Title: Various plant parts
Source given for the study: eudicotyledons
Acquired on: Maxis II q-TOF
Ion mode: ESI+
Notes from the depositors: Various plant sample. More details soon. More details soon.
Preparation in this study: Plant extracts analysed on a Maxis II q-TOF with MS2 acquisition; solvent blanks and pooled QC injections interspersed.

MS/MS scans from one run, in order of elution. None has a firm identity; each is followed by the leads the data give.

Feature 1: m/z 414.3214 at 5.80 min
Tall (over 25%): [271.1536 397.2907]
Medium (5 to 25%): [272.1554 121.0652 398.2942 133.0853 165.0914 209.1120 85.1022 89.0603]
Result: [M+NH4]+ of C23H40O5; a weak lead is CCCCCCC(C)(C)c1ccc(OCCOCCOCCOCCO)cc1 or something close to it.
Candidates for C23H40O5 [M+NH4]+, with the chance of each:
0.23 CCCCCCC(C)(C)c1ccc(OCCOCCOCCOCCO)cc1
0.77 other

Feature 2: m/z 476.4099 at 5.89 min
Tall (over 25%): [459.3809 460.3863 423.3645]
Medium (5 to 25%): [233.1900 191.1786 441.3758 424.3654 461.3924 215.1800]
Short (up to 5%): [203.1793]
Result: Losses from the precursor: NH3 to 459.3809. Ion formula probably C30H54NO3+. Another ion of the same compound would help confirm this.

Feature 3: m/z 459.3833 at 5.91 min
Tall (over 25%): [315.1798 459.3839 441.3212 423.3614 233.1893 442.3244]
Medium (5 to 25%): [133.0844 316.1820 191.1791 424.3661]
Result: Losses from the precursor: 2 H2O to 423.3614. The ion is C30H51O3+.

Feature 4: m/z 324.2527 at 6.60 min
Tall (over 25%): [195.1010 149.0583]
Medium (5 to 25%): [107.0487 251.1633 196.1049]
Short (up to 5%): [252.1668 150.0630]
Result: Tentatively ethyl 3-(3,5-ditert-butyl-4-hydroxyphenyl)propanoate, CCOC(=O)CCc1cc(C(C)(C)C)c(O)c(C(C)(C)C)c1 (C19H30O3, [M+NH4]+).
Candidates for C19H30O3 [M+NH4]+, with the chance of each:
0.67 ethyl 3-(3,5-ditert-butyl-4-hydroxyphenyl)propanoate, CCOC(=O)CCc1cc(C(C)(C)C)c(O)c(C(C)(C)C)c1
0.08 ethyl 3-[3,5-di(butan-2-yl)-4-hydroxyphenyl]propanoate, CCOC(=O)CCc1cc(C(C)CC)c(O)c(C(C)CC)c1
0.25 other

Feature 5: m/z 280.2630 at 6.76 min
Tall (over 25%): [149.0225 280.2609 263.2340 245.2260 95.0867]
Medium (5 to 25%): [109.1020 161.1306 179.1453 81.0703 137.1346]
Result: Losses from the precursor: H2O + NH3 to 245.2260. Fragments with one fitting formula: 81.0703 C6H9+.

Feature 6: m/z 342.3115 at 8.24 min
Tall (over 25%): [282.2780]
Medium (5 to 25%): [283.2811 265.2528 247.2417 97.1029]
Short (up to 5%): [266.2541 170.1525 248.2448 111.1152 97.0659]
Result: Ranked ion formulas (unconfirmed): C19H40N3O2+ 0.32.

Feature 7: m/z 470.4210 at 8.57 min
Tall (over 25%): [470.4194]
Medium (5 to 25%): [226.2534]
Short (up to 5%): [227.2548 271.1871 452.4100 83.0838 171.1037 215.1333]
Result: Likely formula C28H55NO4 ([M+H]+, ion C28H56NO4+). Class: Fatty Acyls.

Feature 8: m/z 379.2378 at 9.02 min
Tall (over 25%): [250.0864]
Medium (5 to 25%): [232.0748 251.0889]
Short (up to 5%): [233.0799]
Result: Ranked ion formulas (unconfirmed): C24H31N2O2+ 0.37.

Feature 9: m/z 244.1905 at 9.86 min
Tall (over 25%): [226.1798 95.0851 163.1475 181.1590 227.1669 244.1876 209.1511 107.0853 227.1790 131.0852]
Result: Losses from the precursor: H2O to 226.1798. Likely formula C13H25NO3 ([M+H]+, ion C13H26NO3+).
Candidates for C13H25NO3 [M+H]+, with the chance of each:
0.42 N-Undecanoylglycine, CCCCCCCCCCC(=O)NCC(=O)O
0.58 other

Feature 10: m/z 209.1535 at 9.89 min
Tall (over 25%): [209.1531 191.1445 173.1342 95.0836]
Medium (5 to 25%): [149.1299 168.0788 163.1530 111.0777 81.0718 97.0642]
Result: The ion is C13H21O2+.

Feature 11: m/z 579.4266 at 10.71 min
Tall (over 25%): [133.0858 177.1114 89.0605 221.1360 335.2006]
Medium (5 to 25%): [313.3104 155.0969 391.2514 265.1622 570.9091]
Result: Ion formula probably C34H59O7+.

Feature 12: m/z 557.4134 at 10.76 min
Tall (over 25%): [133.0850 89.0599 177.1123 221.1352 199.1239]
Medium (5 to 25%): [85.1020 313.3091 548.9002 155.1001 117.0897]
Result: Fragments with one fitting formula: 89.0599 C4H9O2+, 85.1020 C6H13+. Commonly read as 89.0599 (polyethylene glycol unit), though other structures fit.

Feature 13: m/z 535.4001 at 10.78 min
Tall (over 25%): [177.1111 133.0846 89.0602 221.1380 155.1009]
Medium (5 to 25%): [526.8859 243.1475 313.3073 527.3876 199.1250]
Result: Fragments with one fitting formula: 89.0602 C4H9O2+. Commonly read as 89.0602 (polyethylene glycol unit), though other structures fit.

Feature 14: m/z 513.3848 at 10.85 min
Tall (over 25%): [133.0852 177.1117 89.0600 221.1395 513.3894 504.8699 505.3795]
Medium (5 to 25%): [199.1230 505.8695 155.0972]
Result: Fragments with one fitting formula: 89.0600 C4H9O2+. Commonly read as 89.0600 (polyethylene glycol unit), though other structures fit.

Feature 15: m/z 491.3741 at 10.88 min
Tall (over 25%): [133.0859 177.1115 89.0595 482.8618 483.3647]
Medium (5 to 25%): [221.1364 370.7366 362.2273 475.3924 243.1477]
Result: Fragments with one fitting formula: 133.0859 C6H13O3+, 89.0595 C4H9O2+. Commonly read as 133.0859 (polyethylene glycol unit), 89.0595 (polyethylene glycol unit), though other structures fit.

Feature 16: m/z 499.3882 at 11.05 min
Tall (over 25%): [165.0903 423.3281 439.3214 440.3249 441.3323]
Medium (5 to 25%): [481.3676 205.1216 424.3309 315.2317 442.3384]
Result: Ion formula probably C31H51N2O3+. Another ion of the same compound would help confirm this.

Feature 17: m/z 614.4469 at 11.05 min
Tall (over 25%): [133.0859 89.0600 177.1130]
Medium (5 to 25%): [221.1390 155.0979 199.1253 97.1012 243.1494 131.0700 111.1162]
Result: Peaks explained: 221.1390 C10H21O5+, 133.0859 C6H13O3+, 97.1012 C7H13+, 89.0600 C4H9O2+. Ion formula probably C30H64NO11+.

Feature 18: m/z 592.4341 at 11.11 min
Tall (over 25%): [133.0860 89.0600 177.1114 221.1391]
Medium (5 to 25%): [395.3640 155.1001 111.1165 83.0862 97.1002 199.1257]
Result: Fragments with one fitting formula: 133.0860 C6H13O3+, 111.1165 C8H15+, 97.1002 C7H13+, 89.0600 C4H9O2+, 83.0862 C6H11+. Commonly read as 133.0860 (polyethylene glycol unit), 89.0600 (polyethylene glycol unit), though other structures fit.

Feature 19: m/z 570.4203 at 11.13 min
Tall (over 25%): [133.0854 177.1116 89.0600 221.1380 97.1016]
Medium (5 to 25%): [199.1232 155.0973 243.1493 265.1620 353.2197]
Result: Assigned ions: 221.1380 C10H21O5+, 177.1116 C8H17O4+, 133.0854 C6H13O3+, 97.1016 C7H13+, 89.0600 C4H9O2+. Likely formula C28H56O10 ([M+NH4]+, ion C28H60NO10+).

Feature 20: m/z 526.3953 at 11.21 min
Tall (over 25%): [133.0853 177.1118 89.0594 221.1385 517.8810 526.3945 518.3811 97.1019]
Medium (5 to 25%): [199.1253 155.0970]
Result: Fragments with one fitting formula: 97.1019 C7H13+, 89.0594 C4H9O2+. Commonly read as 89.0594 (polyethylene glycol unit), though other structures fit.

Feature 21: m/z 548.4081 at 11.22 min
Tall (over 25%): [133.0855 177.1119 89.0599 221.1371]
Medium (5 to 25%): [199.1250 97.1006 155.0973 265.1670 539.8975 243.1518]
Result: Fragments with one fitting formula: 97.1006 C7H13+, 89.0599 C4H9O2+. Commonly read as 89.0599 (polyethylene glycol unit), though other structures fit. Ranked ion formulas (unconfirmed): C29H59NO6P+ 0.56. If right, neutral C29H58NO6P, [M+H]+.

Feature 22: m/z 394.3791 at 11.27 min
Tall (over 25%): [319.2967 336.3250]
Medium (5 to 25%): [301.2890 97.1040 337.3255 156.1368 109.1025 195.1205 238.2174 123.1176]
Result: Ranked ion formulas (unconfirmed): C24H48N3O+ 0.36.

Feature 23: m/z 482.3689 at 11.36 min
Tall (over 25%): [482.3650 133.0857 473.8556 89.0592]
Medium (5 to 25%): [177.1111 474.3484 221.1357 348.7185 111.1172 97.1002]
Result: Fragments with one fitting formula: 111.1172 C8H15+, 97.1002 C7H13+, 89.0592 C4H9O2+. Commonly read as 89.0592 (polyethylene glycol unit), though other structures fit.

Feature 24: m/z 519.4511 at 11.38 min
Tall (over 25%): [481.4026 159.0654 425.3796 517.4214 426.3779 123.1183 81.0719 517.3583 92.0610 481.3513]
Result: Unknown.

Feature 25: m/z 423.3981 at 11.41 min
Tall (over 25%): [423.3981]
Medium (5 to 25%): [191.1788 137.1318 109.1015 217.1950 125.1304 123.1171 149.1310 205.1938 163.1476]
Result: Ion formula probably C31H51+.

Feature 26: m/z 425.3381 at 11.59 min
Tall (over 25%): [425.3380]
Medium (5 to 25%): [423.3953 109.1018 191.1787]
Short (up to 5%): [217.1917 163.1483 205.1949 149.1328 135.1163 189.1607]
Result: Likely formula C27H46O2 ([M+Na]+, ion C27H46NaO2+). Another ion of the same compound would help confirm this.

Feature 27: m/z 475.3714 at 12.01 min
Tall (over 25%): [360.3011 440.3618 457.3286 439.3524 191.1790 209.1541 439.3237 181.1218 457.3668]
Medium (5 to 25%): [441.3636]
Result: No annotation.

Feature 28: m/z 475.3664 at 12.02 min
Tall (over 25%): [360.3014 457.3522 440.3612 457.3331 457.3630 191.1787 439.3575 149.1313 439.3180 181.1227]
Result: Unknown.

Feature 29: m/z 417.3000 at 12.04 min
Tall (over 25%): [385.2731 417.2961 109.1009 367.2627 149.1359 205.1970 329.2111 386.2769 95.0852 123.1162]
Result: Losses from the precursor: CH4O to 385.2731. Fragments with one fitting formula: 109.1009 C8H13+, 95.0852 C7H11+.

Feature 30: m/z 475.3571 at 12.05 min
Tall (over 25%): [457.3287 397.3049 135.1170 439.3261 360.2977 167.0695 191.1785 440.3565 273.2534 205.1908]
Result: No annotation.
